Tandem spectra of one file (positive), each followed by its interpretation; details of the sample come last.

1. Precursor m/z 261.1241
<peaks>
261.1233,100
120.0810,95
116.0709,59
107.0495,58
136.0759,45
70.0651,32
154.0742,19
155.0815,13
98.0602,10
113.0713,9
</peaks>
[M+H]+ of C14H16N2O3; probably cyclo(tyrosyl-prolyl), O=C1NC(Cc2ccc(O)cc2)C(=O)N2CCCC12 or a near isomer. Class: Carboxylic acids and derivatives. Confidence 0.87. It comes off at 1.9 min.
Peaks:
  70.0651 C4H8N+
  98.0602 C5H8NO+
  107.0495 C7H7O+
  113.0713 C5H9N2O+
  116.0709 C5H10NO2+
  120.0810 C8H10N+
  136.0759 C8H10NO+
  154.0742 C7H10N2O2+•
  155.0815 C7H11N2O2+
Possible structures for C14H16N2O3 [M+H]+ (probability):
  cyclo(tyrosyl-prolyl), O=C1NC(Cc2ccc(O)cc2)C(=O)N2CCCC12 (0.87)
  O=C1NC2CCCN(C2=O)C1Cc1ccc(O)cc1 (0.05)
  something else (0.08)

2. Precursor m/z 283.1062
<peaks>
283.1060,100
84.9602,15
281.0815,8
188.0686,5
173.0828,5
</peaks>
The ion is C14H16N2NaO3+. This ion alone may not settle the call. It comes off at 1.9 min.

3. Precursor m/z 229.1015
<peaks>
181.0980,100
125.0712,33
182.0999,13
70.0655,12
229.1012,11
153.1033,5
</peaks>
Tentatively cyclo(methionylpropyl), CSCCC1NC(=O)C2CCCN2C1=O or a related isomer (C10H16N2O2S, [M+H]+). Confidence 0.60. It comes off at 1.9 min.
Peaks:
  70.0655 C4H8N+
  125.0712 C6H9N2O+
  153.1033 C8H13N2O+ loss of C2H4OS
  181.0980 C9H13N2O2+ loss of CH4S
  229.1012 C10H17N2O2S+ precursor
Possible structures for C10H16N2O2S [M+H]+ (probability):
  cyclo(methionylpropyl), CSCCC1NC(=O)C2CCCN2C1=O (0.60)
  something else (0.40)

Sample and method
Species: Burkholderia
MS platform: impact
Time: 24 h
Medium: LB
Extract: solid-phase extraction
Strain: Burkholderia multivorans CF-1
Project: Burkholderia trimethoprim LB
